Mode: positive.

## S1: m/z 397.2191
strong (>30%): 81.070 [C6H9+] 95.085 [C7H11+] 97.101 [C7H13+] 99.044 [C5H7O2+] 107.085 [C8H11+] 109.101 [C8H13+] 125.096 127.112 [C8H15O+] 153.091 [C9H13O2+] 155.106 [C9H15O2+] 189.112 [C9H17O4+] 209.117 [C12H17O3+] 227.127 397.219 [precursor]
-> Tentative composition C19H34NaO7+. The call may need more than this one scan. Estimated probability 0.66. Observed at 4.0 min.

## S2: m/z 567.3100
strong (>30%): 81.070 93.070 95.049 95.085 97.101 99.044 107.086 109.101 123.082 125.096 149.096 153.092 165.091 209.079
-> Low-mass fragments fit 97.101 C7H13+, 81.070 C6H9+. Observed at 4.5 min.

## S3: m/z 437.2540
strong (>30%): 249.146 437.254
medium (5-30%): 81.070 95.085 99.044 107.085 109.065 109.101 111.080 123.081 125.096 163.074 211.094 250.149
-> Low-mass fragments fit 109.101 C8H13+. Candidate ion formulas, none certain: C25H33N4O3+ (93% of fragment height). Observed at 4.3 min.

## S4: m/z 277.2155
strong (>30%): 93.070 [C7H9+] 213.923 236.098
medium (5-30%): 67.054 [C5H7+] 81.070 [C6H9+] 95.085 [C7H11+] 107.085 [C8H11+] 109.101 [C8H13+] 119.086 [C9H11+] 121.101 133.103 135.119 231.933 236.942
-> The ion is C18H29O2+. Estimated probability 0.90. Observed at 3.9 min.

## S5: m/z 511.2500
strong (>30%): 59.050 [C3H7O+] 81.070 [C6H9+] 93.070 [C7H9+] 95.085 [C7H11+] 99.044 [C5H7O2+] 107.085 [C8H11+] 109.065 [C7H9O+] 123.080 125.096 133.101 [C10H13+] 149.098 153.091 [C9H13O2+] 165.091 [C10H13O2+] 183.102 [C10H15O3+]
-> Ion C24H40NaO10+, likely [M+Na]+ of C24H40O10; structure open. Another ion of the same compound would help confirm this. Estimated probability 0.71. Observed at 4.1 min.

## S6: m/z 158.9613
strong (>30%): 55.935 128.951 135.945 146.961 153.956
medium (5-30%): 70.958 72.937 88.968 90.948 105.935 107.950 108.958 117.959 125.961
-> Likely inorganic or metal-containing ion. Estimated probability 0.80. Observed at 4.1 min.

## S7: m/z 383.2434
strong (>30%): 71.086 [C5H11+] 81.070 [C6H9+] 95.049 [C6H7O+] 95.085 [C7H11+] 99.080 [C6H11O+] 107.085 [C8H11+] 109.101 [C8H13+] 123.080 151.112 [C10H15O+] 175.112 [C12H15O+] 179.106 [C11H15O2+] 193.122 [C12H17O2+] 291.194 [C18H27O3+] 365.232 [C21H33O5+]
-> Tentative composition C21H35O6+. Estimated probability 0.63. Observed at 4.6 min.

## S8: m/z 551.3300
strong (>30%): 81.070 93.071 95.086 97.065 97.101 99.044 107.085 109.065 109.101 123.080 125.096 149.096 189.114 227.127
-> Low-mass fragments fit 109.101 C8H13+, 97.101 C7H13+, 95.086 C7H11+, 93.071 C7H9+. Observed at 4.5 min.

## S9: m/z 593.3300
strong (>30%): 83.086 [C6H11+] 95.085 [C7H11+] 97.102 [C7H13+] 107.085 [C8H11+] 123.080 125.096 189.115 227.128 593.331 [precursor]
medium (5-30%): 99.045 [C5H7O2+] 139.077 153.093 245.142 379.209
-> Ion C33H45N4O6+, likely [M+H]+ of C33H44N4O6; structure open. This scan alone may not settle the call. Estimated probability 0.80. Observed at 4.0 min.
Structure candidates for C33H44N4O6 [M+H]+, most likely first: Urobilinogen, CCC1=C(C)C(Cc2[nH]c(Cc3[nH]c(CC4NC(=O)C(C)=C4CC)c(C)c3CCC(=O)O)c(CCC(=O)O)c2C)NC1=O 0.34 | something else 0.66

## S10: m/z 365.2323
strong (>30%): 71.086 [C5H11+] 81.071 [C6H9+] 95.085 [C7H11+] 99.080 [C6H11O+] 179.107 [C11H15O2+] 365.236 [precursor]
medium (5-30%): 85.065 [C5H9O+] 93.070 [C7H9+] 99.044 [C5H7O2+] 107.086 [C8H11+] 109.101 [C8H13+] 123.080 125.098 151.112 [C10H15O+]
-> Tentative composition C21H33O5+. This scan alone may not settle the call. Estimated probability 0.81. Observed at 4.6 min.

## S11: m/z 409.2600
strong (>30%): 409.260 [precursor]
medium (5-30%): 81.070 [C6H9+] 93.070 [C7H9+] 95.086 [C7H11+] 99.044 [C5H7O2+] 99.081 [C6H11O+] 107.086 [C8H11+] 109.065 [C7H9O+] 109.101 [C8H13+] 121.101 123.080 125.096 135.080 209.117 [C12H17O3+]
-> Ion C21H38NaO6+, likely [M+Na]+ of C21H38O6; structure open. Another ion of the same compound would help confirm this. Estimated probability 0.84. Observed at 4.3 min.

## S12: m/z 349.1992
strong (>30%): 109.101 [C8H13+] 155.106 [C9H15O2+] 173.117 [C9H17O3+] 349.198 [precursor]
medium (5-30%): 55.055 [C4H7+] 67.054 [C5H7+] 81.070 [C6H9+] 93.070 [C7H9+] 95.085 [C7H11+] 107.085 [C8H11+] 119.086 [C9H11+] 125.096 149.096 [C10H13O+] 174.121
-> Tentative composition C18H30NaO5+. Estimated probability 0.67. Observed at 4.2 min.

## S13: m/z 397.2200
strong (>30%): 397.219 [precursor]
medium (5-30%): 67.055 [C5H7+] 71.049 [C4H7O+] 81.070 [C6H9+] 93.070 [C7H9+] 95.085 [C7H11+] 97.101 [C7H13+] 99.044 [C5H7O2+] 99.080 [C6H11O+] 107.085 [C8H11+] 109.101 [C8H13+] 123.081 125.096 209.117
-> Tentative composition C19H34NaO7+. The call may need more than this one scan. Estimated probability 0.70. Observed at 4.1 min.

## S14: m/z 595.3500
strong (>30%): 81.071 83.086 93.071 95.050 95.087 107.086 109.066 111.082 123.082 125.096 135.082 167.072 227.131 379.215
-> Low-mass fragments fit 111.082 C7H11O+, 107.086 C8H11+, 95.087 C7H11+, 93.071 C7H9+, 83.086 C6H11+, 81.071 C6H9+. Observed at 4.2 min.

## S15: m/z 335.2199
strong (>30%): 335.224 [precursor]
medium (5-30%): 60.045 81.070 [C6H9+] 93.070 [C7H9+] 95.085 [C7H11+] 107.086 [C8H11+] 125.096 149.096 [C10H13O+]
weak (<5%): 99.044 [C5H7O2+] 99.080 [C6H11O+] 109.065 [C7H9O+] 121.101 123.080 316.283
-> Ion C20H31O4+, likely [M+H]+ of C20H30O4; structure open. Estimated probability 0.85. Observed at 4.4 min.

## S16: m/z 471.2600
strong (>30%): 163.112 [C11H15O+] 227.128 [C12H19O4+]
medium (5-30%): 81.070 [C6H9+] 93.070 [C7H9+] 95.085 [C7H11+] 97.101 [C7H13+] 107.085 [C8H11+] 125.096 135.117 [C10H15+] 137.133 [C10H17+] 189.112 [C9H17O4+] 228.131 245.138 [C12H21O5+] 453.248 [C24H37O8+]
-> Ion C24H39O9+, likely [M+H]+ of C24H38O9; structure open. Estimated probability 0.83. Observed at 4.3 min.

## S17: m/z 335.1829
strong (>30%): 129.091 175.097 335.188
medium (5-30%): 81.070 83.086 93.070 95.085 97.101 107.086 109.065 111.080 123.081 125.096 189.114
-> Low-mass fragments fit 97.101 C7H13+, 83.086 C6H11+. Observed at 4.0 min.

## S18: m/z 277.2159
strong (>30%): 213.923 277.220
medium (5-30%): 67.055 [C5H7+] 81.070 [C6H9+] 93.070 [C7H9+] 95.085 [C7H11+] 107.085 [C8H11+] 121.101 135.117 [C10H15+] 137.060 [C8H9O2+] 151.112 [C10H15O+] 201.923 231.933 236.938
-> The ion is C18H29O2+. Estimated probability 0.90. Observed at 4.3 min.

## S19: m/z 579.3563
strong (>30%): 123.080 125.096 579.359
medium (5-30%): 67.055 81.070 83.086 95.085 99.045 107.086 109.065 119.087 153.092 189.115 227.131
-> Low-mass fragments fit 83.086 C6H11+, 67.055 C5H7+. Observed at 4.2 min.

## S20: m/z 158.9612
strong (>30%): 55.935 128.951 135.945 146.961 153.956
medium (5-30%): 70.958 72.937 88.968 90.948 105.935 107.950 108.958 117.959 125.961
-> Likely inorganic or metal-containing ion. Estimated probability 0.80. Observed at 4.5 min.

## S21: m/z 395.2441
strong (>30%): 107.085 [C8H11+] 125.096 195.100 [C11H15O3+] 209.117 [C12H17O3+] 395.247 [precursor]
medium (5-30%): 81.070 [C6H9+] 85.066 [C5H9O+] 93.070 [C7H9+] 95.085 [C7H11+] 99.044 [C5H7O2+] 99.080 [C6H11O+] 109.101 [C8H13+] 127.112 [C8H15O+] 335.219 [C20H31O4+]
-> Tentative composition C22H35O6+. This scan alone may not settle the call. Estimated probability 0.79. Observed at 4.5 min.

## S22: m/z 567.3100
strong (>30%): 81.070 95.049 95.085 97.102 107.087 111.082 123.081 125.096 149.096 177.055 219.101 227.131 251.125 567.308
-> Low-mass fragments fit 111.082 C7H11O+, 107.087 C8H11+, 97.102 C7H13+. Observed at 4.2 min.

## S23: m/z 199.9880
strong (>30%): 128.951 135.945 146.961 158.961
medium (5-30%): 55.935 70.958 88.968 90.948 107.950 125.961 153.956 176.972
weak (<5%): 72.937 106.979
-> Likely inorganic or metal-containing ion. Estimated probability 0.80. Observed at 4.3 min.

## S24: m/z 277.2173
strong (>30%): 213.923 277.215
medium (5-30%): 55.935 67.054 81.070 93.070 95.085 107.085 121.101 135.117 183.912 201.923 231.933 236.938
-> Tentative composition C18H29O2+. This scan alone may not settle the call. Much of the strong signal is not assigned to this ion. Observed at 4.6 min.

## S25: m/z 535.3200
strong (>30%): 81.070 [C6H9+] 83.086 [C6H11+] 95.085 [C7H11+] 97.065 [C6H9O+] 97.101 [C7H13+] 99.044 [C5H7O2+] 107.085 [C8H11+] 109.065 [C7H9O+] 109.102 [C8H13+] 123.081 125.096 177.054 [C10H9O3+] 227.131 309.166 [C12H25N2O7+]
-> Tentative composition C25H47N2O10+. Another ion of the same compound would help confirm this. Estimated probability 0.55. Observed at 3.9 min.

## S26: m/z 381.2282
strong (>30%): 81.070 [C6H9+] 93.070 [C7H9+] 95.085 [C7H11+] 99.044 [C5H7O2+] 107.086 [C8H11+] 109.101 [C8H13+] 125.096 193.122 [C12H17O2+] 381.231 [precursor]
medium (5-30%): 95.049 [C6H7O+] 99.080 [C6H11O+] 111.080 [C7H11O+] 123.080 209.117 [C12H17O3+]
-> Tentative composition C21H33O6+. Estimated probability 0.64. Observed at 4.3 min.

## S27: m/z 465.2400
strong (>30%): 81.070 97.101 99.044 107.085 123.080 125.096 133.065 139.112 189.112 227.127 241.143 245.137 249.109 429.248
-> Low-mass fragments fit 97.101 C7H13+. Observed at 4.1 min.

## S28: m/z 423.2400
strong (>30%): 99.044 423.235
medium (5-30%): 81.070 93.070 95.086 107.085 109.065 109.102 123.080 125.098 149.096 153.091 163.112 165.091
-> Low-mass fragments fit 109.102 C8H13+, 95.086 C7H11+. Candidate ion formulas, none certain: C23H35O7+ (89% of fragment height). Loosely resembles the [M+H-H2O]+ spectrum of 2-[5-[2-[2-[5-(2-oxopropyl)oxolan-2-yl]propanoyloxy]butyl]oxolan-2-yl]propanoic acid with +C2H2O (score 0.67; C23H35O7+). Observed at 4.1 min.

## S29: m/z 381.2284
strong (>30%): 93.070 [C7H9+] 245.047 381.231 [precursor]
medium (5-30%): 81.070 [C6H9+] 95.085 [C7H11+] 99.044 [C5H7O2+] 107.085 [C8H11+] 109.065 [C7H9O+] 109.101 [C8H13+] 123.081 125.096 149.096 [C10H13O+] 205.122 [C13H17O2+] 289.179 [C18H25O3+]
-> Tentative composition C21H33O6+. Estimated probability 0.64. Observed at 4.0 min.

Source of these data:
Species: Homo sapiens
Acquired on: Q Exactive
Preparation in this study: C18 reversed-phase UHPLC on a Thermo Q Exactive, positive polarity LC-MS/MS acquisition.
Sample metadata: method: C18 RP-UHPLC, positive mode, Q Exactive; material: feces
Data set: ONR HumanStudy
